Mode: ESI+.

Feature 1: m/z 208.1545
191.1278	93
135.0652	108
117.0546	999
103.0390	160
Likely formula C9H18O4 ([M+NH4]+, ion C9H22NO4+). Much of the strong signal is not assigned to this ion. tR 6.9 min.

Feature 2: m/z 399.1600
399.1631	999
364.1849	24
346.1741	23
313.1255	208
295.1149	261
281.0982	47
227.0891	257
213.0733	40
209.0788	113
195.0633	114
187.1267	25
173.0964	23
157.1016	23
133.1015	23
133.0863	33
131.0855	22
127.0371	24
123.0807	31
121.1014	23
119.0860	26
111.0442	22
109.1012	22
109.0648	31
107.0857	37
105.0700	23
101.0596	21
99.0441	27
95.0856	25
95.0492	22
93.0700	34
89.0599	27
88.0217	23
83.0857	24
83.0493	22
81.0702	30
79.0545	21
By mass alone: 157.1016 C12H13+, 133.1015 C10H13+, 133.0863 C6H13O3+, 131.0855 C10H11+, 123.0807 C8H11O+, 121.1014 C9H13+, 119.0860 C9H11+, 111.0442 C6H7O2+, 109.1012 C8H13+, 109.0648 C7H9O+, 107.0857 C8H11+, 105.0700 C8H9+, 101.0596 C5H9O2+, 99.0441 C5H7O2+, 95.0856 C7H11+, 95.0492 C6H7O+, 93.0700 C7H9+, 89.0599 C4H9O2+, 83.0857 C6H11+, 83.0493 C5H7O+, 81.0702 C6H9+, 79.0545 C6H7+. tR 6.9 min.

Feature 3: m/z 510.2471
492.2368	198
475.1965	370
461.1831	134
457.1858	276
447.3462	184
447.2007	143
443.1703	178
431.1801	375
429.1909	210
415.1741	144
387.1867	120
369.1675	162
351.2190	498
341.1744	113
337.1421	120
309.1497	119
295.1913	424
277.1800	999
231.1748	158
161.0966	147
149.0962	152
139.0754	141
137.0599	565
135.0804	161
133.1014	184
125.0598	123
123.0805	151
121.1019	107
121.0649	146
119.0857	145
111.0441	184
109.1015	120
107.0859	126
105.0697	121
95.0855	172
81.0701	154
Formula candidates: C27H37NNaO7+, score 0.31. Precursor loses H2O to 492.2368. By mass alone: 149.0962 C10H13O+, 135.0804 C9H11O+, 133.1014 C10H13+, 125.0598 C7H9O2+, 123.0805 C8H11O+, 121.0649 C8H9O+, 119.0857 C9H11+, 111.0441 C6H7O2+, 109.1015 C8H13+, 107.0859 C8H11+, 105.0697 C8H9+, 95.0855 C7H11+, 81.0701 C6H9+. tR 6.7 min.

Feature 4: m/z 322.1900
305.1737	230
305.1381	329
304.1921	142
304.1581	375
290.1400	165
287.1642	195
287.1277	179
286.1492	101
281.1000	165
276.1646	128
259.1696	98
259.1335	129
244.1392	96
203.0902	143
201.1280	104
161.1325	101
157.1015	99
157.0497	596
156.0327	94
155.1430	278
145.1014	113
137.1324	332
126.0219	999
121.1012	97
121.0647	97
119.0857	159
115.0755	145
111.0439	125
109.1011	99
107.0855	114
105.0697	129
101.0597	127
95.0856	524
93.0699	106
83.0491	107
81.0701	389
By mass alone: 161.1325 C12H17+, 157.1015 C12H13+, 155.1430 C10H19O+, 145.1014 C11H13+, 137.1324 C10H17+, 121.1012 C9H13+, 121.0647 C8H9O+, 119.0857 C9H11+, 115.0755 C6H11O2+, 111.0439 C6H7O2+, 109.1011 C8H13+, 107.0855 C8H11+, 105.0697 C8H9+, 101.0597 C5H9O2+, 95.0856 C7H11+, 93.0699 C7H9+, 83.0491 C5H7O+, 81.0701 C6H9+. tR 6.8 min.

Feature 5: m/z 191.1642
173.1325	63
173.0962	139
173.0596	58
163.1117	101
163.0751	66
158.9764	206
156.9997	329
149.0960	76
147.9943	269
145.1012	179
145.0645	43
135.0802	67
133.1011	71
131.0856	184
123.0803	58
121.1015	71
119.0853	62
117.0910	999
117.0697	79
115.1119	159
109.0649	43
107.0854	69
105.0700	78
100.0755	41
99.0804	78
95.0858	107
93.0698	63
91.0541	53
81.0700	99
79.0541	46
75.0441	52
By mass alone: 117.0910 C6H13O2+, 115.1119 C7H15O+, 75.0441 C3H7O2+. tR 6.7 min.

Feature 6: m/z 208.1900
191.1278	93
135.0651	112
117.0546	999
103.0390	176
Best ion formula, uncertain: C10H26NO3+. This scan alone may not settle the call. Much of the strong signal is not assigned to this ion. tR 6.9 min.

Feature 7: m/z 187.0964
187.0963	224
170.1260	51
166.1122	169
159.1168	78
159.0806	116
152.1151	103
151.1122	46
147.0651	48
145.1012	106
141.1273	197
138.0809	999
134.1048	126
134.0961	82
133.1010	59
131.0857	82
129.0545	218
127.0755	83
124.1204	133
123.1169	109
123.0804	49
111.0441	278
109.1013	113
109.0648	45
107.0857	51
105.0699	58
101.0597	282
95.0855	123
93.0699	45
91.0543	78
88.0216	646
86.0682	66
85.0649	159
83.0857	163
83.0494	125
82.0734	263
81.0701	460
Best ion formula, uncertain: C9H15O4+. This scan alone may not settle the call. tR 6.7 min.

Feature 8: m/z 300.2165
300.2191	98	C16H30NO4+ precursor
245.1747	141	C13H25O4+ (C3H5N lost)
226.1803	999	C13H24NO2+ (C3H6O2 lost)
208.1695	58	C13H22NO+ (C3H8O3 lost)
198.1853	57	C12H24NO+
181.1587	101	C12H21O+
180.1747	328	C12H22N+
173.1326	79	C13H17+
163.1482	245	C12H19+
121.1012	86	C9H13+
111.0804	40	C7H11O+
107.0855	92	C8H11+
97.1012	63	C7H13+
95.0855	116	C7H11+
93.0699	52	C7H9+
83.0857	96	C6H11+
81.0701	136	C6H9+
Likely formula C16H29NO4 ([M+H]+, ion C16H30NO4+). tR 6.8 min.

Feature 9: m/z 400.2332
383.1694	455
365.1970	204	C20H29O6+ (H2O + NH3 lost)
365.1589	763
351.1436	596
347.1823	257
347.1482	344
337.1641	495	C18H25O6+ (C2H9NO lost)
333.1691	179	C19H25O5+ (CH9NO2 lost)
333.1329	363
329.1745	188	C20H25O4+ (H9NO3 lost)
323.1485	378	C17H23O6+ (C3H11NO lost)
319.1535	445	C18H23O5+ (C2H11NO2 lost)
315.1587	197	C19H23O4+ (CH11NO3 lost)
305.1379	434	C17H21O5+ (C3H13NO2 lost)
301.1432	188	C18H21O4+ (C2H13NO3 lost)
291.1944	174
291.1586	226	C17H23O4+
291.1219	212
287.1629	179
287.1276	318	C17H19O4+
277.1431	225
273.1485	201	C17H21O3+
273.1151	200
259.1326	287
245.1172	247
241.1221	196
227.1281	229	C12H19O4+
204.1749	999	C14H22N+
199.1119	189	C14H15O+
161.0963	181	C11H13O+
156.1020	321	C8H14NO2+
128.1071	220
123.0804	180	C8H11O+
119.0856	201	C9H11+
111.0441	203	C6H7O2+
107.0855	188	C8H11+
Best ion formula, uncertain: C20H34NO7+. tR 6.8 min.

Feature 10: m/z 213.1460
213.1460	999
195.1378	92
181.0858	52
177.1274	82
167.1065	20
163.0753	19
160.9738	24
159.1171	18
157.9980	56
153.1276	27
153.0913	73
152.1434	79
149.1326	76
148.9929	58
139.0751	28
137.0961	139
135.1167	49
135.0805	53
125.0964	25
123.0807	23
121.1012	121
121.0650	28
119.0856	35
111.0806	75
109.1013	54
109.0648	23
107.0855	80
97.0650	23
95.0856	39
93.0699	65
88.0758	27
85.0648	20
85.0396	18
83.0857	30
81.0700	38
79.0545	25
Composition C10H22NaO3+; not identified further. Another ion of the same compound would help confirm this. tR 6.7 min.

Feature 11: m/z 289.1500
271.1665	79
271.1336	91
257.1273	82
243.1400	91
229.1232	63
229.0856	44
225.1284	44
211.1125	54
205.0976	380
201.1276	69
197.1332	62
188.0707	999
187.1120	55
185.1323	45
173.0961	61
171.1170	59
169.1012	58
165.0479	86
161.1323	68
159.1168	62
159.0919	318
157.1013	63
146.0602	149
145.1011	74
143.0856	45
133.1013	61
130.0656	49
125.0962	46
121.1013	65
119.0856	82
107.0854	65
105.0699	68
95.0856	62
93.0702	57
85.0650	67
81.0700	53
By mass alone: 159.0919 C10H11N2+, 85.0650 C5H9O+, 81.0700 C6H9+. Commonly read as 159.0919 (tryptophan immonium), though other structures fit. tR 6.9 min.

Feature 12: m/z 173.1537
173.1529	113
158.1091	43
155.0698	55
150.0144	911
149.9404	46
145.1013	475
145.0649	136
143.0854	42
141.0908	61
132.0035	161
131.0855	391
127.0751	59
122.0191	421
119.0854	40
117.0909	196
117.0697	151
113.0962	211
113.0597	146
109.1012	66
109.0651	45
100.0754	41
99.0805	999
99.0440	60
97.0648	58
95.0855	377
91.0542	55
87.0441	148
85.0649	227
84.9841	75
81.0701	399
Likely formula C10H20O2 ([M+H]+, ion C10H21O2+). tR 6.9 min.

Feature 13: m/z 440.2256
440.2257	999	C20H35NNaO8+ precursor
405.1964	35
245.1378	52	C12H21O5+
236.1257	173	C11H19NNaO3+
196.0945	675	C8H15NNaO3+
169.0861	37	C9H13O3+
129.0546	30	C6H9O3+
111.0441	69	C6H7O2+
101.0597	27	C5H9O2+
Likely formula C20H35NO8 ([M+Na]+, ion C20H35NNaO8+). Another ion of the same compound would help confirm this. tR 6.8 min.

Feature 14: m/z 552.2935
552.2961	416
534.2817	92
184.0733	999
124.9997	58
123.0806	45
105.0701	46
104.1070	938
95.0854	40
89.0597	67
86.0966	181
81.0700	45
Formula candidates: C25H47NO10P+, score 0.69; C30H43NNaO7+, score 0.23. Top candidate: [M+H]+ of C25H46NO10P. Under C25H47NO10P+: fragment formulas: 534.2817 C25H45NO9P+, 184.0733 C5H15NO4P+, 124.9997 C2H6O4P+, 123.0806 C8H11O+, 105.0701 C8H9+, 104.1070 C5H14NO+, 95.0854 C7H11+, 89.0597 C4H9O2+, 86.0966 C5H12N+, 81.0700 C6H9+. tR 6.8 min.

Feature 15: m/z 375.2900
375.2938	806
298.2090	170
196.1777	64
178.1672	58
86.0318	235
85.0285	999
Formula candidates: C24H39O3+, score 0.13. By mass alone: 85.0285 C4H5O2+. tR 6.7 min.

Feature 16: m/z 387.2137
351.2442	43
243.0992	91	C8H20O6P+
145.1224	474	C8H17O2+
101.0961	61	C6H13O+
98.9843	41	H4O4P+
95.0857	61	C7H11+
89.0598	999	C4H9O2+
85.0286	83	C4H5O2+
[M+H]+ of C16H35O8P; best candidate, uncertain: bis[2-(2-butoxyethoxy)ethyl] hydrogen phosphate, CCCCOCCOCCOP(=O)(O)OCCOCCOCCCC. This scan alone may not settle the call. tR 6.7 min.
Ranked candidates for C16H35O8P [M+H]+: bis[2-(2-butoxyethoxy)ethyl] hydrogen phosphate, CCCCOCCOCCOP(=O)(O)OCCOCCOCCCC, p=60%; something else, p=40%

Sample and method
Source given for the study: environmental samples
Mass spectrometer: Q Exactive
Extract: solid-phase extraction (PPL)
Setting: coral reef, Moorea
Material: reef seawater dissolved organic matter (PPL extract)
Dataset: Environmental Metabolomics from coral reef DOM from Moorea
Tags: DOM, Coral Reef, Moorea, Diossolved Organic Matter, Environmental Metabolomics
